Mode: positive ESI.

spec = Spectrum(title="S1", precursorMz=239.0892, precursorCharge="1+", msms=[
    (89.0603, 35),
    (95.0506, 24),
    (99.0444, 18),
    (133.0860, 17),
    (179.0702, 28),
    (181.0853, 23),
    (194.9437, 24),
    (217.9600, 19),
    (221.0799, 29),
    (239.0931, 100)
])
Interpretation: Precursor loses H2O to 221.0799. Fragments with one fitting formula: 133.0860 C6H13O3+, 99.0444 C5H7O2+, 89.0603 C4H9O2+. Eluted at 79 s.

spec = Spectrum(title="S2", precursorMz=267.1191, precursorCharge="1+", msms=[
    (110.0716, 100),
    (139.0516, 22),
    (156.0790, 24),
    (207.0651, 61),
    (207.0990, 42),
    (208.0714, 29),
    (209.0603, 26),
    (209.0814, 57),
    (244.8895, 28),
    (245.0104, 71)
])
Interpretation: Precursor loses C2H4O2 to 207.0990. Eluted at 79 s.

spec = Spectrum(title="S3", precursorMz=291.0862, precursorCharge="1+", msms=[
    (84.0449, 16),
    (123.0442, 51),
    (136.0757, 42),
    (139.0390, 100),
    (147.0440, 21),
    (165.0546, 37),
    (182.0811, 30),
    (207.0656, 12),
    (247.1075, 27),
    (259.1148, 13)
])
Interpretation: Tentatively epicatechin, Oc1cc(O)c2c(c1)OC(c1ccc(O)c(O)c1)C(O)C2 (C15H14O6, [M+H]+). Eluted at 79 s.
Assigned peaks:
207.0656 C11H11O4+ (C4H4O2 lost)
165.0546 C9H9O3+
147.0440 C9H7O2+
139.0390 C7H7O3+
123.0442 C7H7O2+
Possible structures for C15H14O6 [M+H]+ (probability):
epicatechin, Oc1cc(O)c2c(c1)OC(c1ccc(O)c(O)c1)C(O)C2 0.61
Oc1cc(O)c(CC2OC2c2ccc(O)c(O)c2)c(O)c1 0.03
2-(2,3-dihydroxyphenyl)-3,4-dihydro-2H-chromene-3,5,7-triol, Oc1cc(O)c2c(c1)OC(c1cccc(O)c1O)C(O)C2 0.03
something else 0.33

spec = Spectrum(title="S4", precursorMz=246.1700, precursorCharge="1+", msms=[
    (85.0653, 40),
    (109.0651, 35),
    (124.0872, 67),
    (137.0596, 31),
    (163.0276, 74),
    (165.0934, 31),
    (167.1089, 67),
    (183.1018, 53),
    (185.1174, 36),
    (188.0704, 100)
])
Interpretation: Ion formula probably C12H24NO4+. Some main peaks are unassigned, so the spectrum may be mixed. Eluted at 79 s.

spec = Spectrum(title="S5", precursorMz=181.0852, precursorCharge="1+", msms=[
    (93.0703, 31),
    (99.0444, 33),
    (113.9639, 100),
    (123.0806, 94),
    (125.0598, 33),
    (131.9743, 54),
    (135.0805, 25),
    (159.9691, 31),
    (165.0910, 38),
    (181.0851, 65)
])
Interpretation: Ion formula probably C10H13O3+. Eluted at 80 s.
Assigned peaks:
181.0851 C10H13O3+ (precursor)
135.0805 C9H11O+ (CH2O2 lost)
125.0598 C7H9O2+ (C3H4O lost)
123.0806 C8H11O+ (C2H2O2 lost)
99.0444 C5H7O2+ (C5H6O lost)
93.0703 C7H9+ (C3H4O3 lost)

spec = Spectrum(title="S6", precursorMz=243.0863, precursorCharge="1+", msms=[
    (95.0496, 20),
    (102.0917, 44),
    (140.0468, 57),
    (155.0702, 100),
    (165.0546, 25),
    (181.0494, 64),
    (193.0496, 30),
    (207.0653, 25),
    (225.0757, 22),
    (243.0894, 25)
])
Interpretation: Tentatively 2,3-dihydroxy-1-(4-hydroxy-3,5-dimethoxyphenyl)propan-1-one, COc1cc(C(=O)C(O)CO)cc(OC)c1O (C11H14O6, [M+H]+). Eluted at 80 s.
Assigned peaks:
225.0757 C11H13O5+ (H2O lost)
207.0653 C11H11O4+ (2 H2O lost)
193.0496 C10H9O4+ (CH6O2 lost)
181.0494 C9H9O4+ (C2H6O2 lost)
165.0546 C9H9O3+ (C2H6O3 lost)
155.0702 C8H11O3+ (C3H4O3 lost)
140.0468 C7H8O3+•
95.0496 C6H7O+
Possible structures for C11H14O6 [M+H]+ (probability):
2,3-dihydroxy-1-(4-hydroxy-3,5-dimethoxyphenyl)propan-1-one, COc1cc(C(=O)C(O)CO)cc(OC)c1O 0.53
methyl 2-hydroxy-2-(4-hydroxy-3,5-dimethoxyphenyl)acetate, COC(=O)C(O)c1cc(OC)c(O)c(OC)c1 0.03
something else 0.44

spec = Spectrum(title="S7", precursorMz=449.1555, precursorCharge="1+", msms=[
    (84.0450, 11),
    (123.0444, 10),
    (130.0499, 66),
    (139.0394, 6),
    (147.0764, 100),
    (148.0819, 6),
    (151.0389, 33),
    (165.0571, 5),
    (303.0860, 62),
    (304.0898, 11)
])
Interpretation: C21H25N2O9+; most likely C21H24N2O9 as [M+H]+. No structure assigned. Eluted at 80 s.
Assigned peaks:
303.0860 C16H15O6+
151.0389 C8H7O3+
147.0764 C5H11N2O3+
139.0394 C7H7O3+
130.0499 C5H8NO3+
123.0444 C7H7O2+
84.0450 C4H6NO+
Possible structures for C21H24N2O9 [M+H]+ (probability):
NC(=O)CCC(NCc1c(O)cc(O)c2c1OC(c1ccc(O)c(O)c1)C(O)C2)C(=O)O (in silico) 0.15
something else 0.85

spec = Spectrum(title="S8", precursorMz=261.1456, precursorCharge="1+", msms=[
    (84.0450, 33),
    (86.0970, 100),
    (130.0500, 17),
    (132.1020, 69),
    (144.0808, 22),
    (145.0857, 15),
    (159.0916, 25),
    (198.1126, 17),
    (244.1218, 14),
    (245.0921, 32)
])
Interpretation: C11H21N2O5+; most likely C11H20N2O5 as [M+H]+. No structure assigned. This scan alone may not settle the call. Eluted at 81 s.
Assigned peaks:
198.1126 C10H16NO3+ (CH5NO2 lost)
159.0916 C10H11N2+
145.0857 C7H13O3+
144.0808 C10H10N+
132.1020 C6H14NO2+
130.0500 C5H8NO3+
86.0970 C5H12N+
84.0450 C4H6NO+
Possible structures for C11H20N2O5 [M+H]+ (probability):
gamma-Glutamylleucine, CC(C)CC(NC(=O)CCC(N)C(=O)O)C(=O)O 0.30
gamma-Glu-Ile, CCC(C)C(NC(=O)CCC(N)C(=O)O)C(=O)O 0.10
2-[[(4S)-4-amino-4-carboxybutanoyl]amino]hexanoic acid, CCCCC(NC(=O)CCC(N)C(=O)O)C(=O)O 0.05
something else 0.55

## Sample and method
Source: Homo sapiens
Acquired on: Q Exactive
Preparation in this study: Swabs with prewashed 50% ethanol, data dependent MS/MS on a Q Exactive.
Material: skin or object surface swab
Extract: 50% ethanol swab
Project: MS Group 4 Person 4.1 through 4.4
